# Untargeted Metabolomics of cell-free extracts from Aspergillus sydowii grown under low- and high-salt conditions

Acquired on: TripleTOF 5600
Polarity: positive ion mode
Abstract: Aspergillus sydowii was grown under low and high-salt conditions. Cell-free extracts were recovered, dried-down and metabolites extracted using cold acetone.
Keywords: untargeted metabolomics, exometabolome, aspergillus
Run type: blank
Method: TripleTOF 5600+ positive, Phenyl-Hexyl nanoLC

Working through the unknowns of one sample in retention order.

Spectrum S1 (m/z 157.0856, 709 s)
strong (>30%): 157.086 [C8H13O3+ precursor] 139.111 83.085 [C6H11+ (loss of C2H2O3)]
medium (5-30%): 111.080 [C7H11O+ (loss of CH2O2)] 98.978 139.076 [C8H11O2+ (loss of H2O)] 97.101 69.070 [C5H9+ (loss of C3H4O3)] 55.057 121.100 129.070 81.070 [C6H9+ (loss of C2H4O3)] 138.984 115.965 111.116 57.072 93.070 [C7H9+ (loss of CH2O2 + H2O)] 129.090 [C7H13O2+ (loss of CO)] 97.066 [C6H9O+ (loss of C2H4O2)] 126.954
weak (<5%): 139.148 124.958
ID: Composition C8H13O3+; not identified further.

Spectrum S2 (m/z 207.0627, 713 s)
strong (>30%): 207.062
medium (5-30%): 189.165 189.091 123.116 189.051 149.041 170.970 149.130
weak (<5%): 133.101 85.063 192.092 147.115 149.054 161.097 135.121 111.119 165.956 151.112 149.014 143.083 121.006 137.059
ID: Neutral losses: H2O to 189.051.

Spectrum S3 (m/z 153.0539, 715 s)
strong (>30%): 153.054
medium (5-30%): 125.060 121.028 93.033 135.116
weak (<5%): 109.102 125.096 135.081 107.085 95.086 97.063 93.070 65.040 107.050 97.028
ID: Neutral losses: CO to 125.060, CH4O to 121.028, C2H4O2 to 93.033. Candidate ion formulas, none certain: C8H9O3+ (score 0.91, explains 56%). If C8H9O3+: fragments: 125.060 C7H9O2+, 121.028 C7H5O2+, 107.050 C7H7O+, 97.063 C6H9O+, 97.028 C5H5O2+, 93.033 C6H5O+, 65.040 C5H5+.

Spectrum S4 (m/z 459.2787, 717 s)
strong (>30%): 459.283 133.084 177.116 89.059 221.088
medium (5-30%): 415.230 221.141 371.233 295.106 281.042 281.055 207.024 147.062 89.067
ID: Composition C20H43O11+; not identified further. Much of the strong signal is not assigned to this ion.

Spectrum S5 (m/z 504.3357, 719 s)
strong (>30%): 459.280 [C20H43O11+ (loss of C2H7N)] 504.332
medium (5-30%): 133.086 [C6H13O3+] 177.113 [C8H17O4+] 221.141 265.160 [C19H21O+] 89.061 [C4H9O2+] 415.252 [C18H39O10+ (loss of C4H11NO)]
ID: Ion formula probably C22H50NO11+.
Structure candidates for C22H46O11 [M+NH4]+, most likely first: 43% CCOCCOCCOCCOCCOCCOCCOCCOCCOCCOCCO; 57% not listed

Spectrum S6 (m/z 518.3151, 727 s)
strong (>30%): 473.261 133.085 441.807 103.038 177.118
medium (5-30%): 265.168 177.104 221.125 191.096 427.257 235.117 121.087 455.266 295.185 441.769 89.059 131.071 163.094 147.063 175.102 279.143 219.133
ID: Neutral losses: C2H7N to 473.261, C3H9NO2 to 427.257. By mass alone: 103.038 C4H7O3+, 89.059 C4H9O2+.

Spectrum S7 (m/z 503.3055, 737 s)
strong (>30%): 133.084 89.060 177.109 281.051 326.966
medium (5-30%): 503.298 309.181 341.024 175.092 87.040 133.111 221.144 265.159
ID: Composition C22H47O12+; not identified further. A better scan would help confirm this. Much of the strong signal is not assigned to this ion.

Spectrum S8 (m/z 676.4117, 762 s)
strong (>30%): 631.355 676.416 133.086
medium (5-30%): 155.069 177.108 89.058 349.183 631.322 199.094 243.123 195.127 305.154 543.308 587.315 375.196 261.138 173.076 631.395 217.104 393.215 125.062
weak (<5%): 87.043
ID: Neutral losses: C2H7N to 631.355. By mass alone: 125.062 C7H9O2+, 89.058 C4H9O2+.

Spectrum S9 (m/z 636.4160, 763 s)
strong (>30%): 636.416 [C28H62NO14+ precursor] 591.358 [C26H55O14+ (loss of C2H7N)] 133.085 [C6H13O3+]
medium (5-30%): 177.112 [C8H17O4+] 89.060 [C4H9O2+] 221.138 [C10H21O5+]
weak (<5%): 265.166 [C12H25O6+] 87.044 [C4H7O2+] 309.192 [C14H29O7+] 547.317 353.212 503.289 175.097 [C8H15O4+]
ID: Likely formula C28H58O14 ([M+NH4]+, ion C28H62NO14+).
Structure candidates for C28H58O14 [M+NH4]+, most likely first: 44% CCOCCOCCOCCOCCOCCOCCOCCOCCOCCOCCOCCOCCOCCO; 56% not listed

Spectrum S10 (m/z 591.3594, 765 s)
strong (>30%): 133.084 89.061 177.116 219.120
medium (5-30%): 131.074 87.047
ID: Composition C26H55O14+; not identified further. This ion alone may not settle the call. Much of the strong signal is not assigned to this ion.

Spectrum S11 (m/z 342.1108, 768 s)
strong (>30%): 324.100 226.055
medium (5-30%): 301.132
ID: Neutral losses: H2O to 324.100. Candidate ion formulas, none certain: C15H21NO6P+ (score 0.65, explains 74%); C14H20N3O5S+ (score 0.23, explains 74%); C17H16N3O5+ (score 0.09, explains 74%). If right, neutral C15H20NO6P, [M+H]+.

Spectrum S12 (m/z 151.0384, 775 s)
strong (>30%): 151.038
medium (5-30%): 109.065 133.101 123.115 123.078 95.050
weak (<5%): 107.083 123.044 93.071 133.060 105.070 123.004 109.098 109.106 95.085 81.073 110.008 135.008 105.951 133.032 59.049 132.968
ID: Ion formula probably C8H7O3+.

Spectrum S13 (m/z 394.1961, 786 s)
strong (>30%): 235.107 [C12H15N2O3+] 132.101 [C6H14NO2+]
medium (5-30%): 376.190 [C19H26N3O5+ (loss of H2O)] 86.097 [C5H12N+] 120.081 [C8H10N+] 175.085 [C10H11N2O+] 263.105
weak (<5%): 394.201 [C19H28N3O6+ precursor] 217.094
ID: Likely formula C19H27N3O6 ([M+H]+, ion C19H28N3O6+).
Structure candidates for C19H27N3O6 [M+H]+, most likely first: 6% Asp-Phe-Leu, CC(C)CC(NC(=O)C(Cc1ccccc1)NC(=O)C(N)CC(=O)O)C(=O)O; 6% Asp-Phe-Ile, CCC(C)C(NC(=O)C(Cc1ccccc1)NC(=O)C(N)CC(=O)O)C(=O)O; 88% not listed

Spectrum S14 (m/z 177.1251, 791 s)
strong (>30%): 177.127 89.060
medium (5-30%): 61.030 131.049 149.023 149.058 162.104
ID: By mass alone: 89.060 C4H9O2+, 61.030 C2H5O2+. Candidate ion formulas, none certain: C7H17N2O3+ (score 0.14, explains 43%).

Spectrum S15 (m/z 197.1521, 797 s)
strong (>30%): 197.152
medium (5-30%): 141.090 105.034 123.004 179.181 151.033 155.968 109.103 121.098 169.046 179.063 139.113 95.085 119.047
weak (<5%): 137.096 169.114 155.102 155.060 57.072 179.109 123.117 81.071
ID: Neutral losses: C4H8 to 141.090. By mass alone: 81.071 C6H9+, 57.072 C4H9+.

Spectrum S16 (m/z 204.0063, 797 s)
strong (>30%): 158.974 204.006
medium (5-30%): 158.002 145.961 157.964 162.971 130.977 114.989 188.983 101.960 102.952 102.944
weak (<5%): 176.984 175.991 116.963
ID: Reads as inorganic or metal-containing ion.

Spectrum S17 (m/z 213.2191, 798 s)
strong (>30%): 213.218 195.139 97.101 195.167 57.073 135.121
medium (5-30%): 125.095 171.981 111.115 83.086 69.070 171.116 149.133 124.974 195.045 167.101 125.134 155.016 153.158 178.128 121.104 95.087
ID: By mass alone: 111.115 C8H15+, 97.101 C7H13+, 83.086 C6H11+, 69.070 C5H9+.

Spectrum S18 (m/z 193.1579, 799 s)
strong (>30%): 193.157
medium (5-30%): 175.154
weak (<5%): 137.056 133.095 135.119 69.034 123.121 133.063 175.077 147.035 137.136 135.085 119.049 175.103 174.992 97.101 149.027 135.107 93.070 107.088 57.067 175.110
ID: Ion formula probably C13H21O+. A better scan would help confirm this.

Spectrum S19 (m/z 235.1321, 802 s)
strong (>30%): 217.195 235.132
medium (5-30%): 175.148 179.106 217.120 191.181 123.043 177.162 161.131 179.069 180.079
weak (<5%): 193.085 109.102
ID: Ion formula probably C14H19O3+.

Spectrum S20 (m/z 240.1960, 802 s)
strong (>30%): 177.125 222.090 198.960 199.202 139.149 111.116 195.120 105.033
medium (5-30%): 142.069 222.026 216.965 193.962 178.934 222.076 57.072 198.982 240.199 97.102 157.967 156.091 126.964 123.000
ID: By mass alone: 139.149 C10H19+, 111.116 C8H15+, 97.102 C7H13+, 57.072 C4H9+.

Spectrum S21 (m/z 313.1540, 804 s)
strong (>30%): 120.080 [C8H10N+] 313.155 [C18H21N2O3+ precursor]
medium (5-30%): 149.025 [C8H5O3+] 250.134 166.082 223.076 [C15H11O2+ (loss of C3H10N2O)] 207.035 91.054 [C7H7+] 208.085 267.152 [C17H19N2O+ (loss of CH2O2)] 166.093
weak (<5%): 223.053 257.243
ID: Ion formula probably C18H21N2O3+. A better scan would help confirm this.
Structure candidates for C18H20N2O3 [M+H]+, most likely first: 31% Phe-Phe, NC(Cc1ccccc1)C(=O)NC(Cc1ccccc1)C(=O)O; 4% Cc1ccc(NC(=O)NC(Cc2ccccc2)C(=O)O)cc1C; 65% not listed

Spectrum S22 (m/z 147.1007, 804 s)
strong (>30%): 89.061 [C4H9O2+ (loss of C3H6O)] 61.030 [C2H5O2+ (loss of C5H10O)]
ID: Ion formula probably C7H15O3+.
